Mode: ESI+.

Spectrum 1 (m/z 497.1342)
> (70.065 : 13) C4H8N+
> (72.081 : 8) C4H10N+
> (76.022 : 100) C2H6NS+
> (84.045 : 8) C4H6NO+
> (86.097 : 7) C5H12N+
> (130.050 : 96) C5H8NO3+
> (142.032 : 7) C6H8NOS+
> (148.039 : 56) C8H6NO2+
> (162.022 : 16) C5H8NO3S+
> (170.027 : 8) C7H8NO2S+
> (172.061 : 44) C7H10NO4+
> (179.049 : 30)
> (185.165 : 7)
> (187.108 : 21) C8H15N2O3+
> (189.033 : 44)
> (213.160 : 9)
> (229.064 : 17)
> (247.075 : 37)
> (257.059 : 7)
> (275.070 : 95)
> (276.073 : 12)
> (350.102 : 13) C12H20N3O7S+
Assignment: Likely formula C20H24N4O9S ([M+H]+, ion C20H25N4O9S+). Class: Carboxylic acids and derivatives. (p = 0.79). Eluted at 2.2 min.

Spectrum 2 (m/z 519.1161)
> (70.065 : 80) C4H8N+
> (72.081 : 62) C4H10N+
> (74.060 : 14) C3H8NO+
> (84.081 : 34) C5H10N+
> (86.097 : 100) C5H12N+
> (110.072 : 26) C5H8N3+
> (116.071 : 21) C5H10NO2+
> (120.081 : 22) C8H10N+
> (130.087 : 12) C6H12NO2+
> (136.076 : 14) C8H10NO+
> (143.118 : 14) C7H15N2O+
> (173.129 : 14)
> (181.086 : 87) C10H13O3+
> (187.108 : 13) C8H15N2O3+
> (194.043 : 21) C7H9NNaO4+
> (201.064 : 18) C9H10N2NaO2+
> (201.124 : 21) C9H17N2O3+
> (229.154 : 14)
> (304.073 : 72)
> (315.062 : 14)
> (475.126 : 92) C19H24N4NaO7S+ loss of CO2
> (476.128 : 23)
Assignment: Ion formula probably C20H24N4NaO9S+. (p = 0.51). Eluted at 2.2 min.

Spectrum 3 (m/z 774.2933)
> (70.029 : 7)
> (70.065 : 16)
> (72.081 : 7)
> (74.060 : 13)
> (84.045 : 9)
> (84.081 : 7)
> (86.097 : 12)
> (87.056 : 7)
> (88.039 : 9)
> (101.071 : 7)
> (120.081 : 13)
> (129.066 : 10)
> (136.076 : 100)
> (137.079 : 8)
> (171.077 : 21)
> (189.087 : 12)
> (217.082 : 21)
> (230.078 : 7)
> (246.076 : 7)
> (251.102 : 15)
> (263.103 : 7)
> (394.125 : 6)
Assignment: Fragments with one fitting formula: 129.066 C5H9N2O2+, 120.081 C8H10N+, 101.071 C4H9N2O+, 88.039 C3H6NO2+, 87.056 C3H7N2O+, 86.097 C5H12N+, 84.081 C5H10N+, 84.045 C4H6NO+, 74.060 C3H8NO+, 72.081 C4H10N+, 70.065 C4H8N+, 70.029 C3H4NO+. Possible markers: 70.065 (proline immonium). Eluted at 2.3 min.

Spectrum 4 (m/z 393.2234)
> (70.066 : 37) C4H8N+
> (72.081 : 74) C4H10N+
> (74.060 : 8) C3H8NO+
> (84.045 : 7) C4H6NO+
> (84.081 : 15) C5H10N+
> (86.097 : 100) C5H12N+
> (114.091 : 77) C6H12NO+
> (116.071 : 11) C5H10NO2+
> (120.081 : 46) C8H10N+
> (128.107 : 89) C7H14NO+
> (132.102 : 12) C6H14NO2+
> (136.076 : 75) C8H10NO+
> (149.024 : 37) C8H5O3+
> (150.027 : 18)
> (227.176 : 9) C12H23N2O2+
> (231.171 : 25) C11H23N2O3+
> (235.144 : 38)
> (249.160 : 9) C14H21N2O2+
> (263.139 : 10) C14H19N2O3+
> (273.181 : 86) C13H25N2O4+
> (274.185 : 13)
> (309.180 : 14) C16H25N2O4+ loss of CH8O4
Assignment: Likely formula C17H32N2O8 ([M+H]+, ion C17H33N2O8+). (p = 0.79). Eluted at 2.3 min.

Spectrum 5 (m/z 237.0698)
> (76.040 : 11) C2H6NO2+
> (87.044 : 7) C4H7O2+
> (93.070 : 25) C7H9+
> (105.070 : 6) C8H9+
> (106.065 : 9) C7H8N+
> (107.086 : 14) C8H11+
> (109.101 : 22) C8H13+
> (119.086 : 12) C9H11+
> (121.101 : 58) C9H13+
> (127.112 : 8)
> (133.076 : 100) C8H9N2+
> (134.080 : 8)
> (135.117 : 32)
> (145.102 : 10) C11H13+ loss of N2O2S
> (155.107 : 22)
> (156.066 : 30)
> (163.112 : 25)
> (173.118 : 13)
> (176.054 : 6) C10H10NS+ loss of CH3NO2
> (201.111 : 8)
> (220.134 : 9)
> (237.070 : 67) precursor
Assignment: Ion formula probably C11H13N2O2S+. The call may need more than this one scan. (p = 0.59). Eluted at 2.4 min.

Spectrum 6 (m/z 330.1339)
> (70.065 : 8) C4H8N+
> (72.081 : 5) C4H10N+
> (84.045 : 2)
> (84.081 : 8) C5H10N+
> (86.097 : 12) C5H12N+
> (107.049 : 29) C7H7O+
> (108.053 : 2)
> (110.071 : 2)
> (116.071 : 3)
> (120.081 : 5) C8H10N+
> (130.065 : 2)
> (136.076 : 2)
> (165.018 : 10) C8H5O4+
> (179.034 : 45) C9H7O4+
> (180.038 : 4)
> (183.029 : 10) C8H7O5+
> (187.144 : 2)
> (225.106 : 4)
> (243.116 : 5)
> (284.063 : 4)
> (285.076 : 100) C16H13O5+ loss of C2H7N
> (286.079 : 20)
Assignment: Likely formula C18H19NO5 ([M+H]+, ion C18H20NO5+). (p = 0.83). Eluted at 2.4 min.
Structure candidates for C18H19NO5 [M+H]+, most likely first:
CN(C)Cc1c(O)cc2c(c1O)C(=O)C(c1ccc(O)cc1)CO2 (in silico) (7%)
CN(C)Cc1c(O)cc2c(c1O)C(=O)CC(c1ccc(O)cc1)O2 (in silico) (4%)
other (89%)

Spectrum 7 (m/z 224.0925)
> (58.066 : 8) C3H8N+
> (73.029 : 13) C3H5O2+
> (79.055 : 9) C6H7+
> (89.060 : 7) C4H9O2+
> (93.070 : 21) C7H9+
> (95.086 : 7) C7H11+
> (105.070 : 6) C8H9+
> (106.065 : 12) C7H8N+
> (107.086 : 8) C8H11+
> (109.065 : 6) C7H9O+
> (119.086 : 7) C9H11+
> (121.065 : 14) C8H9O+
> (121.101 : 11) C9H13+
> (123.081 : 6) C8H11O+
> (132.081 : 28) C9H10N+ loss of C2H4O4
> (134.097 : 13) C9H12N+ loss of C2H2O4
> (149.096 : 11) C10H13O+ loss of CHNO3
> (150.092 : 100) C9H12NO+ loss of C2H2O3
> (151.095 : 11)
> (162.092 : 42) C10H12NO+ loss of CH2O3
> (165.055 : 23) C9H9O3+ loss of C2H5NO
> (178.086 : 32) C10H12NO2+ loss of CH2O2
Assignment: Likely formula C11H13NO4 ([M+H]+, ion C11H14NO4+). (p = 0.73). Eluted at 2.4 min.
Structure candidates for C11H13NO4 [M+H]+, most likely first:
O=C(O)CN1C(=O)C2C3CCC(C3)C2C1=O (14%)
other (86%)

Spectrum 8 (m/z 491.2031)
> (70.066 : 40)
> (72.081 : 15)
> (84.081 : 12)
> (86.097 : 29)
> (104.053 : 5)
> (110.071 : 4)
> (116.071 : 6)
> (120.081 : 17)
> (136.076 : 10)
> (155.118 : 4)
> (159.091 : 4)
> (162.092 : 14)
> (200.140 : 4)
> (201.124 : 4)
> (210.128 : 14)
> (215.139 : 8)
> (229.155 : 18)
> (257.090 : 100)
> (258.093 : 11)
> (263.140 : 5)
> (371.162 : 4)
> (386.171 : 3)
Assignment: Formula candidates: C24H31N2O9+ (91% of fragment height). Fragments with one fitting formula: 120.081 C8H10N+, 116.071 C5H10NO2+, 86.097 C5H12N+, 84.081 C5H10N+, 72.081 C4H10N+, 70.066 C4H8N+. Possible markers: 120.081 (phenylalanine immonium), 86.097 (leucine or isoleucine immonium), 70.066 (proline immonium). Eluted at 2.4 min.

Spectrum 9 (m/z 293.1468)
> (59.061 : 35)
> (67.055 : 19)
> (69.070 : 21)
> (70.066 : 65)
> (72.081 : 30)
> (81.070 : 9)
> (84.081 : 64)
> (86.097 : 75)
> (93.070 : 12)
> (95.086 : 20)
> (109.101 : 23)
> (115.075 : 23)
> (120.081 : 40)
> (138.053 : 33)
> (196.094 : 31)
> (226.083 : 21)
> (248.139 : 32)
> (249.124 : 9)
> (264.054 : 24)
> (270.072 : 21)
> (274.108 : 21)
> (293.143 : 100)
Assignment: Fragments with one fitting formula: 120.081 C8H10N+, 109.101 C8H13+, 95.086 C7H11+, 93.070 C7H9+, 86.097 C5H12N+, 84.081 C5H10N+, 81.070 C6H9+, 72.081 C4H10N+, 70.066 C4H8N+, 69.070 C5H9+, 67.055 C5H7+, 59.061 C2H7N2+. Possible markers: 120.081 (phenylalanine immonium), 86.097 (leucine or isoleucine immonium), 84.081 (lysine or pipecolate immonium). Eluted at 2.4 min.

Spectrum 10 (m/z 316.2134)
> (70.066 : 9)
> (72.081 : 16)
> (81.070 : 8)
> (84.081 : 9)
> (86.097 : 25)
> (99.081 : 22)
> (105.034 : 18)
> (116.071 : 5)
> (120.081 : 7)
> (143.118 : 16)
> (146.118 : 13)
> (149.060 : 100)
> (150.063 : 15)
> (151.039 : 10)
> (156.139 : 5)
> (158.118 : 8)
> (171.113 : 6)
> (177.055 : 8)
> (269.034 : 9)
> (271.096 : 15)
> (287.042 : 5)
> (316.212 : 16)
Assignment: Fragments with one fitting formula: 116.071 C5H10NO2+, 86.097 C5H12N+, 84.081 C5H10N+, 81.070 C6H9+, 72.081 C4H10N+, 70.066 C4H8N+. Possible markers: 86.097 (leucine or isoleucine immonium). Eluted at 2.4 min.

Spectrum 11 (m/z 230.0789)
> (55.055 : 4) C4H7+
> (67.055 : 4) C5H7+
> (69.070 : 4) C5H9+
> (70.065 : 19) C4H8N+
> (71.049 : 3) C4H7O+
> (72.081 : 22) C4H10N+
> (81.070 : 11) C6H9+
> (83.049 : 3) C5H7O+
> (84.081 : 4) C5H10N+
> (86.097 : 17)
> (95.086 : 4) C7H11+
> (97.065 : 2) C6H9O+
> (99.080 : 18) C6H11O+
> (107.086 : 3) C8H11+
> (109.101 : 4) C8H13+
> (121.101 : 5) C9H13+
> (135.117 : 4)
> (147.117 : 2)
> (155.107 : 5)
> (212.092 : 2)
> (212.129 : 3)
> (230.079 : 100) precursor
Assignment: Ion formula probably C11H13NNaO3+. (p = 0.82). Eluted at 2.5 min.

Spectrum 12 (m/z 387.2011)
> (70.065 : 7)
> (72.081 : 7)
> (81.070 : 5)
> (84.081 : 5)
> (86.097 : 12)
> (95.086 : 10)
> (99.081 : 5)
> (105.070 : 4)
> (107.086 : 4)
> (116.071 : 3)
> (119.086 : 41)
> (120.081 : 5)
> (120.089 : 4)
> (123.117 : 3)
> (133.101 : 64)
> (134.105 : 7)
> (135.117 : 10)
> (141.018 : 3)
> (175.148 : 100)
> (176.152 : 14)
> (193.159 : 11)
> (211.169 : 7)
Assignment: Fragments with one fitting formula: 135.117 C10H15+, 133.101 C10H13+, 119.086 C9H11+, 95.086 C7H11+, 86.097 C5H12N+, 84.081 C5H10N+, 81.070 C6H9+, 72.081 C4H10N+, 70.065 C4H8N+. Eluted at 2.5 min.

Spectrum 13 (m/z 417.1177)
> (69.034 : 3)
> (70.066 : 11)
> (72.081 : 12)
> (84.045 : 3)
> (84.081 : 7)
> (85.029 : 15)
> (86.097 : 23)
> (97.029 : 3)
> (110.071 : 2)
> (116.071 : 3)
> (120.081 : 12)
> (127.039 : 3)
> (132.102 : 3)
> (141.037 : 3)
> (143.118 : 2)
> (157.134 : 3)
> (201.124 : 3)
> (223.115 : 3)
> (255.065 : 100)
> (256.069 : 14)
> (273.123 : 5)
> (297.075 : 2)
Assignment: Precursor loses C6H10O5 to 255.065. Fragments with one fitting formula: 120.081 C8H10N+, 86.097 C5H12N+, 85.029 C4H5O2+, 84.081 C5H10N+, 72.081 C4H10N+, 70.066 C4H8N+. Possible markers: 86.097 (leucine or isoleucine immonium). Eluted at 2.5 min.

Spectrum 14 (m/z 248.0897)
> (59.050 : 2) C3H7O+
> (69.070 : 3) C5H9+
> (70.065 : 2) C4H8N+
> (72.081 : 3) C4H10N+
> (81.070 : 3) C6H9+
> (84.081 : 4) C5H10N+
> (86.097 : 4) C5H12N+
> (93.070 : 3) C7H9+
> (95.086 : 3) C7H11+
> (105.070 : 3) C8H9+
> (115.075 : 4) C6H11O2+
> (120.081 : 3) C8H10N+
> (124.087 : 25)
> (130.066 : 4) C9H8N+
> (159.092 : 4)
> (161.097 : 4) C11H13O+ loss of H2NNaO3
> (188.071 : 6) C11H10NO2+ loss of H5NaO2
> (198.058 : 3)
> (199.062 : 4)
> (200.054 : 3)
> (201.102 : 3)
> (248.090 : 100) precursor
Assignment: Ion formula probably C11H15NNaO4+. This ion alone may not settle the call. (p = 0.80). Eluted at 2.5 min.

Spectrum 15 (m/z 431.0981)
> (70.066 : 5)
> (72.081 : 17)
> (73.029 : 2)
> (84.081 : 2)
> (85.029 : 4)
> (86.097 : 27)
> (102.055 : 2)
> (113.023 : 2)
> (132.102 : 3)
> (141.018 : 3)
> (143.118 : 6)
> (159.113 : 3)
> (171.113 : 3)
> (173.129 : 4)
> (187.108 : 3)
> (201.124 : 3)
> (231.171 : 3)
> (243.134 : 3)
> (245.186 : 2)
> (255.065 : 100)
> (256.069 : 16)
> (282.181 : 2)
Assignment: Precursor loses C6H8O6 to 255.065. Fragments with one fitting formula: 86.097 C5H12N+, 72.081 C4H10N+. Possible markers: 86.097 (leucine or isoleucine immonium). Eluted at 2.5 min.

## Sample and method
Source: Mus musculus
Acquired on: QExactive
Study design: Male DBA/2J mice were treated chronically with paroxetine, an SSRI antidepressant, or vehicle for two weeks. Fecal pellets were collected after 1 and 2 weeks to test how the drug changes the fecal metabolome, especially bile acids.
Sample: time: 1 week; strain: DBA/2J; material: feces
Data set: Mouse Paroxetine administration
